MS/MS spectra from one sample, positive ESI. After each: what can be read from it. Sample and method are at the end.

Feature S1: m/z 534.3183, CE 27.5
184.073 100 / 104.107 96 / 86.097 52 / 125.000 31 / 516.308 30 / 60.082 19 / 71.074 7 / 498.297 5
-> Likely the lipid PC 18:2 (C26H48NO8P, [M+H]+).
Peaks:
60.082 = C3H10N+
86.097 = C5H12N+
104.107 = C5H14NO+
125.000 = C2H6O4P+
184.073 = C5H15NO4P+
498.297 = C26H45NO6P+ (2 H2O lost)
516.308 = C26H47NO7P+ (H2O lost)

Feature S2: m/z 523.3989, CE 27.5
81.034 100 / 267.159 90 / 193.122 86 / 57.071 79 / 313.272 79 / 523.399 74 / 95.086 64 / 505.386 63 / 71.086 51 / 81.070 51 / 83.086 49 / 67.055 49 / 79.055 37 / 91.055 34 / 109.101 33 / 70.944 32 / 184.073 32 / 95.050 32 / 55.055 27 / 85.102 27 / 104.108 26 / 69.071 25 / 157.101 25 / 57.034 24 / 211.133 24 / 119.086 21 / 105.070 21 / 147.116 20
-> Low-mass fragments fit 157.101 C12H13+, 147.116 C11H15+, 119.086 C9H11+, 109.101 C8H13+, 105.070 C8H9+, 95.086 C7H11+, 95.050 C6H7O+, 91.055 C7H7+, 85.102 C6H13+, 83.086 C6H11+, 81.070 C6H9+, 79.055 C6H7+, 71.086 C5H11+.

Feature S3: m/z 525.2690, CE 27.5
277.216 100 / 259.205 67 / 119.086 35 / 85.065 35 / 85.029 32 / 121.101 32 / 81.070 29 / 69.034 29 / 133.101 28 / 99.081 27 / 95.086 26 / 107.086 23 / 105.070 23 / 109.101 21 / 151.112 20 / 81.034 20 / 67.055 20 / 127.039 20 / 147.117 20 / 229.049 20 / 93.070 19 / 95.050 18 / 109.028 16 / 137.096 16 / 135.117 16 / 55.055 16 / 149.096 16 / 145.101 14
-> Tentative composition C27H41O10+.
Peaks:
55.055 = C4H7+
67.055 = C5H7+
69.034 = C4H5O+
81.034 = C5H5O+
81.070 = C6H9+
85.029 = C4H5O2+
85.065 = C5H9O+
93.070 = C7H9+
95.050 = C6H7O+
95.086 = C7H11+
99.081 = C6H11O+
105.070 = C8H9+
107.086 = C8H11+
109.028 = C6H5O2+
109.101 = C8H13+
119.086 = C9H11+
121.101 = C9H13+
127.039 = C6H7O3+
133.101 = C10H13+
135.117 = C10H15+
137.096 = C9H13O+
145.101 = C11H13+
147.117 = C11H15+
149.096 = C10H13O+
151.112 = C10H15O+
229.049 = C13H9O4+
259.205 = C18H27O+
277.216 = C18H29O2+

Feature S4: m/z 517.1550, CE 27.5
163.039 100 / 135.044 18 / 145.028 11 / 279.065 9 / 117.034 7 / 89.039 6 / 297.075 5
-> [M+H]+ of C22H28O14; a weak lead is O=C(C=Cc1ccc(OC2OC(CO)C(O)C(O)C2O)c(O)c1)OC1CC(O)(C(=O)O)CC(O)C1O or something close to it.
Ranked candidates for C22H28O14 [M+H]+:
O=C(C=Cc1ccc(OC2OC(CO)C(O)C(O)C2O)c(O)c1)OC1CC(O)(C(=O)O)CC(O)C1O: 12%
4-O-(4-O-glucopyranosylcaffeoyl)quinic acid, O=C(C=Cc1ccc(OC2OC(CO)C(O)C(O)C2O)c(O)c1)OC1C(O)CC(O)(C(=O)O)CC1O: 6%
something else: 82%
Peaks:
89.039 = C7H5+
117.034 = C8H5O+
135.044 = C8H7O2+
145.028 = C9H5O2+
163.039 = C9H7O3+
279.065 = C17H11O4+

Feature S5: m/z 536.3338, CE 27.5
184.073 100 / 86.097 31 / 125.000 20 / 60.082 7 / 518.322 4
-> Ion C26H51NO8P+, likely [M+H]+ of C26H50NO8P; structure open. Class: Glycerophospholipids.
Peaks:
60.082 = C3H10N+
86.097 = C5H12N+
125.000 = C2H6O4P+
184.073 = C5H15NO4P+
518.322 = C26H49NO7P+ (H2O lost)

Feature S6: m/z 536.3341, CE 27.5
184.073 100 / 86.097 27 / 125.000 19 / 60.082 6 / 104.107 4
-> Ion C26H51NO8P+, likely [M+H]+ of C26H50NO8P; structure open. Class: Glycerophospholipids.
Peaks:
60.082 = C3H10N+
86.097 = C5H12N+
104.107 = C5H14NO+
125.000 = C2H6O4P+
184.073 = C5H15NO4P+

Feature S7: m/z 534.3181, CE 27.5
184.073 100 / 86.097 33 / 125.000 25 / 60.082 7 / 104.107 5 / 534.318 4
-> Likely the lipid PC 18:2 (C26H48NO8P, [M+H]+).
Peaks:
60.082 = C3H10N+
86.097 = C5H12N+
104.107 = C5H14NO+
125.000 = C2H6O4P+
184.073 = C5H15NO4P+
534.318 = C26H49NO8P+ (precursor)

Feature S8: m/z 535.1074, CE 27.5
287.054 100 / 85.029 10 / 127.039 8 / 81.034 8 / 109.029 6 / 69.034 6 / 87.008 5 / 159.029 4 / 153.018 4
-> Likely UNII-Y21Y84KXUM, O=C(O)CC(=O)OCC1OC(Oc2c(-c3ccc(O)cc3)oc3cc(O)cc(O)c3c2=O)C(O)C(O)C1O or a close isomer (C24H22O14, [M+H]+). Class: Flavonoids.
Ranked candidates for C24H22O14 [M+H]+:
UNII-Y21Y84KXUM, O=C(O)CC(=O)OCC1OC(Oc2c(-c3ccc(O)cc3)oc3cc(O)cc(O)c3c2=O)C(O)C(O)C1O: 75%
something else: 25%
Peaks:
69.034 = C4H5O+
81.034 = C5H5O+
85.029 = C4H5O2+
87.008 = C3H3O3+
109.029 = C6H5O2+
127.039 = C6H7O3+
153.018 = C7H5O4+
159.029 = C6H7O5+
287.054 = C15H11O6+

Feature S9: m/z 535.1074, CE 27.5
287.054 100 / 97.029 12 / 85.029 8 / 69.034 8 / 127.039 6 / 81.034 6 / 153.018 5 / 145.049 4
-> Likely UNII-Y21Y84KXUM, O=C(O)CC(=O)OCC1OC(Oc2c(-c3ccc(O)cc3)oc3cc(O)cc(O)c3c2=O)C(O)C(O)C1O or a close isomer (C24H22O14, [M+H]+). Class: Flavonoids.
Ranked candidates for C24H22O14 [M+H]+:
UNII-Y21Y84KXUM, O=C(O)CC(=O)OCC1OC(Oc2c(-c3ccc(O)cc3)oc3cc(O)cc(O)c3c2=O)C(O)C(O)C1O: 75%
something else: 25%
Peaks:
69.034 = C4H5O+
81.034 = C5H5O+
85.029 = C4H5O2+
97.029 = C5H5O2+
127.039 = C6H7O3+
145.049 = C6H9O4+
153.018 = C7H5O4+
287.054 = C15H11O6+

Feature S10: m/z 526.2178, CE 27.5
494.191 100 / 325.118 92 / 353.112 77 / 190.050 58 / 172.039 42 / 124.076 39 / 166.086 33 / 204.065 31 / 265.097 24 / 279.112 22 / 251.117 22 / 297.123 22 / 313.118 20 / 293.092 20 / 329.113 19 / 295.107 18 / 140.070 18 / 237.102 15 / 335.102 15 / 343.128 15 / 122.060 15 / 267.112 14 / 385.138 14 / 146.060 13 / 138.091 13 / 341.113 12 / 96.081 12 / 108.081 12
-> Losses from the precursor: CH4O to 494.191. Low-mass fragments fit 140.070 C7H10NO2+, 138.091 C8H12NO+, 124.076 C7H10NO+, 122.060 C7H8NO+, 108.081 C7H10N+, 96.081 C6H10N+. Tentative formulas, best first: C27H32N3O8+ (100% of fragment height).

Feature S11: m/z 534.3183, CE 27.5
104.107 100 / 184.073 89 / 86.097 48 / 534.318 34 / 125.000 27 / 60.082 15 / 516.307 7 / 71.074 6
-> Likely the lipid PC 18:2 (C26H48NO8P, [M+H]+).
Peaks:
60.082 = C3H10N+
86.097 = C5H12N+
104.107 = C5H14NO+
125.000 = C2H6O4P+
184.073 = C5H15NO4P+
516.307 = C26H47NO7P+ (H2O lost)
534.318 = C26H49NO8P+ (precursor)

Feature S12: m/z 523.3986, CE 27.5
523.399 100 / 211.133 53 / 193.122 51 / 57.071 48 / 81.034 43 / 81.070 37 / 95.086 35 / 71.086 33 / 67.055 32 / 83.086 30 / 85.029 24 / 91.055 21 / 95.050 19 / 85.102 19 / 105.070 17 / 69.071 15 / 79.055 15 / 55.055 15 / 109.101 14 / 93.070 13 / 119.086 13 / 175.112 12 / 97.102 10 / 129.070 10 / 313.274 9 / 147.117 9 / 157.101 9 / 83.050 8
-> Tentative composition C31H55O6+.
Peaks:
55.055 = C4H7+
57.071 = C4H9+
67.055 = C5H7+
69.071 = C5H9+
71.086 = C5H11+
79.055 = C6H7+
81.034 = C5H5O+
81.070 = C6H9+
83.050 = C5H7O+
83.086 = C6H11+
85.029 = C4H5O2+
85.102 = C6H13+
91.055 = C7H7+
93.070 = C7H9+
95.050 = C6H7O+
95.086 = C7H11+
97.102 = C7H13+
105.070 = C8H9+
109.101 = C8H13+
119.086 = C9H11+
129.070 = C10H9+
147.117 = C11H15+
157.101 = C12H13+
175.112 = C12H15O+
193.122 = C12H17O2+
211.133 = C12H19O3+
313.274 = C19H37O3+
523.399 = C31H55O6+ (precursor)

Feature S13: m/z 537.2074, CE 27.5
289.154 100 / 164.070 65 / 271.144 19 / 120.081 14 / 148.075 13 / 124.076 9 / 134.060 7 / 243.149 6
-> Low-mass fragments fit 124.076 C7H10NO+, 120.081 C8H10N+. Tentative formulas, best first: C25H33N2O11+ (97% of fragment height).

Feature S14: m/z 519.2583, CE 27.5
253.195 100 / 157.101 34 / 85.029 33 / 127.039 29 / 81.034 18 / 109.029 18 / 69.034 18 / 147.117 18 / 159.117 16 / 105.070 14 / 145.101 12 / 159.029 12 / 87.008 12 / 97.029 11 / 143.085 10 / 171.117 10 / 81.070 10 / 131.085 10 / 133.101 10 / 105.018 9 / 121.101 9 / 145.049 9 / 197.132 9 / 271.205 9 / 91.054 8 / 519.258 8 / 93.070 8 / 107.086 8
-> Tentative composition C28H39O9+.
Peaks:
69.034 = C4H5O+
81.034 = C5H5O+
81.070 = C6H9+
85.029 = C4H5O2+
87.008 = C3H3O3+
91.054 = C7H7+
93.070 = C7H9+
97.029 = C5H5O2+
105.018 = C3H5O4+
105.070 = C8H9+
107.086 = C8H11+
109.029 = C6H5O2+
121.101 = C9H13+
127.039 = C6H7O3+
131.085 = C10H11+
133.101 = C10H13+
143.085 = C11H11+
145.049 = C6H9O4+
145.101 = C11H13+
147.117 = C11H15+
157.101 = C12H13+
159.029 = C6H7O5+
159.117 = C12H15+
171.117 = C13H15+
197.132 = C15H17+
253.195 = C19H25+
271.205 = C19H27O+
519.258 = C28H39O9+ (precursor)

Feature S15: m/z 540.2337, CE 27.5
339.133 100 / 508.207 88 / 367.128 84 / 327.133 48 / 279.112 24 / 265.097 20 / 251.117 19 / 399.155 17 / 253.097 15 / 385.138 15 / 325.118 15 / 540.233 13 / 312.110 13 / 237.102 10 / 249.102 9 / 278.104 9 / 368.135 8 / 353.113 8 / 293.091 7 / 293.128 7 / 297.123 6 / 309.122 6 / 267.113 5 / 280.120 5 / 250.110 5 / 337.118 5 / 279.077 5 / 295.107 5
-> Losses from the precursor: CH4O to 508.207. Tentative formulas, best first: C28H34N3O8+ (100% of fragment height).

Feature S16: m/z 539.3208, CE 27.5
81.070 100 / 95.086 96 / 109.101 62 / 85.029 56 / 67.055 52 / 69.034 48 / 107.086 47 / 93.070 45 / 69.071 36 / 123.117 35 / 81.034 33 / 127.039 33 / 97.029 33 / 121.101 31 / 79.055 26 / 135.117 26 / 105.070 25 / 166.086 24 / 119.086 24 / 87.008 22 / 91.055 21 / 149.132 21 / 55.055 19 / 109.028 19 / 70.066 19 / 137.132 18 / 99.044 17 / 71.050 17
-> Low-mass fragments fit 149.132 C11H17+, 137.132 C10H17+, 135.117 C10H15+, 127.039 C6H7O3+, 123.117 C9H15+, 121.101 C9H13+, 119.086 C9H11+, 109.101 C8H13+, 109.028 C6H5O2+, 107.086 C8H11+, 105.070 C8H9+, 99.044 C5H7O2+, 97.029 C5H5O2+, 95.086 C7H11+, 93.070 C7H9+, 91.055 C7H7+, 87.008 C3H3O3+, 85.029 C4H5O2+, 81.070 C6H9+, 81.034 C5H5O+, 79.055 C6H7+, 71.050 C4H7O+, 70.066 C4H8N+, 69.071 C5H9+.

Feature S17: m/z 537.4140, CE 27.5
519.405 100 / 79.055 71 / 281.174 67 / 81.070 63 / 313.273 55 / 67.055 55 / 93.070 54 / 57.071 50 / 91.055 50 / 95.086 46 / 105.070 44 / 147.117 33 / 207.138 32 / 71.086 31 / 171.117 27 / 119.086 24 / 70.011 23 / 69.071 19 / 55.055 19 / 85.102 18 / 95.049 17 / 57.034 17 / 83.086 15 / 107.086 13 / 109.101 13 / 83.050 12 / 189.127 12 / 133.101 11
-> Tentative composition C32H57O6+.
Peaks:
55.055 = C4H7+
57.034 = C3H5O+
57.071 = C4H9+
67.055 = C5H7+
69.071 = C5H9+
71.086 = C5H11+
79.055 = C6H7+
81.070 = C6H9+
83.050 = C5H7O+
83.086 = C6H11+
85.102 = C6H13+
91.055 = C7H7+
93.070 = C7H9+
95.049 = C6H7O+
95.086 = C7H11+
105.070 = C8H9+
107.086 = C8H11+
109.101 = C8H13+
119.086 = C9H11+
133.101 = C10H13+
147.117 = C11H15+
171.117 = C13H15+
189.127 = C13H17O+
207.138 = C13H19O2+
281.174 = C16H25O4+
313.273 = C19H37O3+
519.405 = C32H55O5+ (H2O lost)

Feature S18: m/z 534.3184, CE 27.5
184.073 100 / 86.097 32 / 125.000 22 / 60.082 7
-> Likely the lipid PC 18:2 (C26H48NO8P, [M+H]+).
Peaks:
60.082 = C3H10N+
86.097 = C5H12N+
125.000 = C2H6O4P+
184.073 = C5H15NO4P+

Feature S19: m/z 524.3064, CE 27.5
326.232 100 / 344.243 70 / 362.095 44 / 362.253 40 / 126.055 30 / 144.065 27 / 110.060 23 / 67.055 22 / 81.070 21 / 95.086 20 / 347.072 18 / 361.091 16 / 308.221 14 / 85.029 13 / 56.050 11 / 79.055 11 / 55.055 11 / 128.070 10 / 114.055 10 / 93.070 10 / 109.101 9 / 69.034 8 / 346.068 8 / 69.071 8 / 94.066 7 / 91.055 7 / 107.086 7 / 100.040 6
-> Ion C24H46NO11+, likely [M+H]+ of C24H45NO11; structure open. Class: Fatty Acyls.
Ranked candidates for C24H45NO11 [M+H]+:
O=C(CCCCCCCC(O)C1NC(CO)C(O)C1O)CCCCOC1OC(CO)C(O)C(O)C1O: 21%
O=C(CCCCCCCCC(O)C1NC(CO)C(O)C1O)CCCOC1OC(CO)C(O)C(O)C1O: 19%
something else: 60%
Peaks:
55.055 = C4H7+
56.050 = C3H6N+
67.055 = C5H7+
69.034 = C4H5O+
69.071 = C5H9+
79.055 = C6H7+
81.070 = C6H9+
85.029 = C4H5O2+
91.055 = C7H7+
93.070 = C7H9+
94.066 = C6H8N+
95.086 = C7H11+
100.040 = C4H6NO2+
107.086 = C8H11+
109.101 = C8H13+
110.060 = C6H8NO+
114.055 = C5H8NO2+
126.055 = C6H8NO2+
128.070 = C6H10NO2+
144.065 = C6H10NO3+
326.232 = C18H32NO4+
344.243 = C18H34NO5+
362.253 = C18H36NO6+

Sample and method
Source given for the study: Dioscorea bulbifera
MS platform: Q Exactive
Data set: Reference metabolome of Dioscorea bulbifera, several tissues, redundant spectra removed
